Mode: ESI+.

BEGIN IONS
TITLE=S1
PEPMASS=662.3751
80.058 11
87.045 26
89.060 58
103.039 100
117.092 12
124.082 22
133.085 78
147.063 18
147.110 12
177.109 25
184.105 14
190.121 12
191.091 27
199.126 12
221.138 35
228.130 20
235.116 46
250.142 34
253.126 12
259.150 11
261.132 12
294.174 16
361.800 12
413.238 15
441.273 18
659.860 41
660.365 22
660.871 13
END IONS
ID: Ion formula probably C32H56NO13+. Eluted at 3.7 min.
Assigned peaks: 87.045: C4H7O2+ | 89.060: C4H9O2+ | 103.039: C4H7O3+ | 133.085: C6H13O3+ | 191.091: C8H15O5+ | 221.138: C10H21O5+ | 235.116: C10H19O6+ | 250.142: C14H20NO3+ | 261.132: C12H21O6+ | 413.238: C18H37O10+ | 441.273: C23H39NO7+•

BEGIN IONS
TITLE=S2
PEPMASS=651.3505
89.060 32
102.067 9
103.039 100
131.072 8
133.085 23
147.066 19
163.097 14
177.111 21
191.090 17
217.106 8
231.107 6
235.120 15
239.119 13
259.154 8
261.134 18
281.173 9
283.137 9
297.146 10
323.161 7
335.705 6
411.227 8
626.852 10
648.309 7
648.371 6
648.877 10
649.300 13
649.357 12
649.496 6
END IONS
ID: Low-mass fragments fit 103.039 C4H7O3+, 89.060 C4H9O2+. Possible markers: 89.060 (polyethylene glycol unit). No formula scored well. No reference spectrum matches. Eluted at 3.7 min.

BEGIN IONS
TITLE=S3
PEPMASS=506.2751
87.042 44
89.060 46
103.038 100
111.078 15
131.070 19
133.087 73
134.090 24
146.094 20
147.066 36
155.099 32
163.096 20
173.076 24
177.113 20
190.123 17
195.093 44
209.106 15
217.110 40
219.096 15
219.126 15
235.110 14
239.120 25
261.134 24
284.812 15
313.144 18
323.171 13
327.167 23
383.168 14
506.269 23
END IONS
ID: Low-mass fragments fit 131.070 C6H11O3+, 103.038 C4H7O3+, 89.060 C4H9O2+. Possible markers: 89.060 (polyethylene glycol unit). No formula scored well. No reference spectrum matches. Eluted at 3.8 min.

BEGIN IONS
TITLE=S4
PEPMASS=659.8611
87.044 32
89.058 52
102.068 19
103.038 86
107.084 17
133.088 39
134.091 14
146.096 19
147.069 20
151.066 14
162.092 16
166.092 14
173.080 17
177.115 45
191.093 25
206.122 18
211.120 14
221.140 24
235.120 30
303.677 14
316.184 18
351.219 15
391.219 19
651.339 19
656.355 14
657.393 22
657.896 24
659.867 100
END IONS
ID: Low-mass fragments fit 146.096 C10H12N+, 103.038 C4H7O3+, 87.044 C4H7O2+. No formula scored well. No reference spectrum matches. Eluted at 3.7 min.

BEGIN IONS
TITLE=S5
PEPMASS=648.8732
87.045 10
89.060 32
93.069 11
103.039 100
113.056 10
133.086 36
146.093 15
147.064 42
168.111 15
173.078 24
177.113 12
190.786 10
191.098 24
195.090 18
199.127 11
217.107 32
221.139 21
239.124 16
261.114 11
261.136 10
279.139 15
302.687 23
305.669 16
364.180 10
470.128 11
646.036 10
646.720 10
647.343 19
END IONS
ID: Low-mass fragments fit 103.039 C4H7O3+, 89.060 C4H9O2+. Possible markers: 89.060 (polyethylene glycol unit). No formula scored well. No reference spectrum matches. Eluted at 3.7 min.

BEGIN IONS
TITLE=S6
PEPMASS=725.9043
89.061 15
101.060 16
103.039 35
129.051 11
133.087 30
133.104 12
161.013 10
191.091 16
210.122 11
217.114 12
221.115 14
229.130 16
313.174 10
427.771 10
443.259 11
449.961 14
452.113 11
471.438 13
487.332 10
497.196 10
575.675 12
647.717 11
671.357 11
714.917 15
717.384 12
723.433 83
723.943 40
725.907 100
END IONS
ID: Low-mass fragments fit 103.039 C4H7O3+, 101.060 C5H9O2+. No formula scored well. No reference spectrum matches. Eluted at 3.8 min.

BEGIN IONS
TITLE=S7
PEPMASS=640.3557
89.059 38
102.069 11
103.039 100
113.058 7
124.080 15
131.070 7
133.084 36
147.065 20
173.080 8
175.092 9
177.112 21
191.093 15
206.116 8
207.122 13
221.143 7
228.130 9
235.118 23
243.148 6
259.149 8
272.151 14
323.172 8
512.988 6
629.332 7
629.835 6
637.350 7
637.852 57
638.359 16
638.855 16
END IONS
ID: Low-mass fragments fit 103.039 C4H7O3+, 89.059 C4H9O2+. Possible markers: 89.059 (polyethylene glycol unit). No formula scored well. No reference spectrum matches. Eluted at 3.7 min.

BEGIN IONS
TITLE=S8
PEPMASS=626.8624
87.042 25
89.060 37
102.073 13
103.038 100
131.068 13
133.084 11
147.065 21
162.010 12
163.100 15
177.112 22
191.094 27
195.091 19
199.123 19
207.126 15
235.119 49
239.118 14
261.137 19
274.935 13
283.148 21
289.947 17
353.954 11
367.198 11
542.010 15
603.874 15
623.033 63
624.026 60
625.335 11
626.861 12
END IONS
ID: Low-mass fragments fit 103.038 C4H7O3+, 89.060 C4H9O2+. Possible markers: 89.060 (polyethylene glycol unit). No formula scored well. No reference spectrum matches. Eluted at 3.7 min.

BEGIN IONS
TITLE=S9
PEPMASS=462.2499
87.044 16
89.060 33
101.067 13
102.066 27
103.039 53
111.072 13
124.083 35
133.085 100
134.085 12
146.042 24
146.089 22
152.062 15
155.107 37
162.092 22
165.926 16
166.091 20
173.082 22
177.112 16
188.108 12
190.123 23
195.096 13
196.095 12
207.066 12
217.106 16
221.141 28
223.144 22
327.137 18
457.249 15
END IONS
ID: Low-mass fragments fit 155.107 C9H15O2+, 103.039 C4H7O3+, 89.060 C4H9O2+, 87.044 C4H7O2+. Possible markers: 89.060 (polyethylene glycol unit). No formula scored well. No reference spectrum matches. Eluted at 3.7 min.

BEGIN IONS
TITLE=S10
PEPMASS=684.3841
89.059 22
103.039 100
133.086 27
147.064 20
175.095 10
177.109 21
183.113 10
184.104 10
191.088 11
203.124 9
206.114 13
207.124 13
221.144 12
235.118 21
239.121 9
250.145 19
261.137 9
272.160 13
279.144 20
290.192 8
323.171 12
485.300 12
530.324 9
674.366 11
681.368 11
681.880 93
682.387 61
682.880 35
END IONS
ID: Low-mass fragments fit 133.086 C6H13O3+, 103.039 C4H7O3+, 89.059 C4H9O2+. Possible markers: 133.086 (polyethylene glycol unit), 89.059 (polyethylene glycol unit). No formula scored well. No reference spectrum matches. Eluted at 3.7 min.

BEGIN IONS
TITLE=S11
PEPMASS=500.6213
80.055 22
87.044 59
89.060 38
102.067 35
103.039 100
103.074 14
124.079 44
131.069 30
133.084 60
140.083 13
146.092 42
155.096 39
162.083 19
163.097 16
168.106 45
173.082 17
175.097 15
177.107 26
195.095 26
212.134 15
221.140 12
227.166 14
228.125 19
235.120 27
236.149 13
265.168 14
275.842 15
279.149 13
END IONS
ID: Low-mass fragments fit 103.039 C4H7O3+, 89.060 C4H9O2+, 87.044 C4H7O2+. Possible markers: 89.060 (polyethylene glycol unit). No formula scored well. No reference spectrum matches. Eluted at 3.8 min.

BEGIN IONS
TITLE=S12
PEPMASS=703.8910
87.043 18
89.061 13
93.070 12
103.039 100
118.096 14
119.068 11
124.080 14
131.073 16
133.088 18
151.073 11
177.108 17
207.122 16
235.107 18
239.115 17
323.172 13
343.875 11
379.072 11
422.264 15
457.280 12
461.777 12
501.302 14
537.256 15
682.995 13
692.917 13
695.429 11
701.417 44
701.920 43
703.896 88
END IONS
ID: Low-mass fragments fit 103.039 C4H7O3+, 93.070 C7H9+. No formula scored well. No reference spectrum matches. Eluted at 3.7 min.

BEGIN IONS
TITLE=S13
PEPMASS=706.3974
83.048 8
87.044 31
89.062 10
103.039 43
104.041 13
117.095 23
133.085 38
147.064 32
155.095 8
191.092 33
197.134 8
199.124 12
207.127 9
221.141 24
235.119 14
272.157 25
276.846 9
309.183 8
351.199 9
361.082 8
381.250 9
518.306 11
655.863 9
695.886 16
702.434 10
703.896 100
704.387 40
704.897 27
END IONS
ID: Ion formula probably C34H60NO14+. This scan alone may not settle the call. Eluted at 3.8 min.

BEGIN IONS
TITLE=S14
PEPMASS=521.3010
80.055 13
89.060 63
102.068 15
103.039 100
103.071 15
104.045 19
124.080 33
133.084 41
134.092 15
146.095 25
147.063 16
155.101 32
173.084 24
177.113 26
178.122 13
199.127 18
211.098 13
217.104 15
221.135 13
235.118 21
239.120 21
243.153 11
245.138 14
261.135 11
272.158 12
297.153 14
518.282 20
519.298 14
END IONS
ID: Low-mass fragments fit 103.039 C4H7O3+, 89.060 C4H9O2+. Possible markers: 89.060 (polyethylene glycol unit). No formula scored well. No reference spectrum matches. Eluted at 3.8 min.

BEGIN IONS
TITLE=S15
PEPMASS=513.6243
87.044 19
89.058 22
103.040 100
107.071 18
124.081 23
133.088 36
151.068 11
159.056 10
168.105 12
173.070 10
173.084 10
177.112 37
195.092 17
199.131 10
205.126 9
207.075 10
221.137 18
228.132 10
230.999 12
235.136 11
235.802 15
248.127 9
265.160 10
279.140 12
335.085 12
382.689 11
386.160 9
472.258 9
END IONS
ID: Low-mass fragments fit 107.071 C4H11O3+, 103.040 C4H7O3+, 87.044 C4H7O2+. No formula scored well. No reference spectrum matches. Eluted at 3.8 min.

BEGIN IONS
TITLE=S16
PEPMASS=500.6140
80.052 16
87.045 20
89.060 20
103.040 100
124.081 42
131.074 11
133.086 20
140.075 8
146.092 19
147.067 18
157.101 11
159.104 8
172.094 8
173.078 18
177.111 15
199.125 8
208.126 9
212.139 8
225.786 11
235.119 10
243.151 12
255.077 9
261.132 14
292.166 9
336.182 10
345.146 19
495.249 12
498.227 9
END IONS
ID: Low-mass fragments fit 157.101 C12H13+, 133.086 C6H13O3+, 89.060 C4H9O2+. Possible markers: 133.086 (polyethylene glycol unit), 89.060 (polyethylene glycol unit). No formula scored well. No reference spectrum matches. Eluted at 3.8 min.

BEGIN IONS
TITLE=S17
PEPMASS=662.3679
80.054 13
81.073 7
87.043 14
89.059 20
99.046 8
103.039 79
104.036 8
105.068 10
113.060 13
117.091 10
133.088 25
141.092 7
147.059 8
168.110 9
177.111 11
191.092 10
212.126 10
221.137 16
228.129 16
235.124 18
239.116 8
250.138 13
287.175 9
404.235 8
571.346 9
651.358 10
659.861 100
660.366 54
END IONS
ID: Low-mass fragments fit 117.091 C6H13O2+, 113.060 C6H9O2+, 103.039 C4H7O3+, 89.059 C4H9O2+, 87.043 C4H7O2+. Possible markers: 89.059 (polyethylene glycol unit). No formula scored well. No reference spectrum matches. Eluted at 3.7 min.

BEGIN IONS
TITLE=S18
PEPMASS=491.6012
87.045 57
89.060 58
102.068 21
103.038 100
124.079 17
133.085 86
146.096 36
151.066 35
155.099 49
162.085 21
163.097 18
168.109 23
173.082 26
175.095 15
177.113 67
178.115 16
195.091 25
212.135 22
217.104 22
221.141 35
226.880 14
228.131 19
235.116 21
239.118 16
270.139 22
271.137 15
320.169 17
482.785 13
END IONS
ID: Low-mass fragments fit 146.096 C10H12N+, 103.038 C4H7O3+, 89.060 C4H9O2+, 87.045 C4H7O2+. Possible markers: 89.060 (polyethylene glycol unit). No formula scored well. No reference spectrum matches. Eluted at 3.8 min.

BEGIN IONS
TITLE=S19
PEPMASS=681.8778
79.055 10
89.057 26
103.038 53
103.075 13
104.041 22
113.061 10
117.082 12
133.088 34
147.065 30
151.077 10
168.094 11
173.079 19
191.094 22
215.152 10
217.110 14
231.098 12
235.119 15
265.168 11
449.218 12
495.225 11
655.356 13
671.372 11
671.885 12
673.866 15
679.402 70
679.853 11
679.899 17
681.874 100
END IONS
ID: Low-mass fragments fit 103.038 C4H7O3+, 79.055 C6H7+. No formula scored well. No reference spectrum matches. Eluted at 3.7 min.

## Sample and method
Sample origin: Homo sapiens
MS platform: maXis impact HD
Preparation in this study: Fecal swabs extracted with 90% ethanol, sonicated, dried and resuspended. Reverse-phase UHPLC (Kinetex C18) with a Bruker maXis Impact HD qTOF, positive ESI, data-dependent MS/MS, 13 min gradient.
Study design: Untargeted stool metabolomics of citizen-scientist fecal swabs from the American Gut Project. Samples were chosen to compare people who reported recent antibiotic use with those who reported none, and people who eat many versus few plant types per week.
Extract: 90% ethanol-water
Method: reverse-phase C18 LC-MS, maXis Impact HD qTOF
Material: stool (fecal swab)
Study: American Gut Phase 1 - Metabolomics
Tags: human, stool, fecal, metabolome
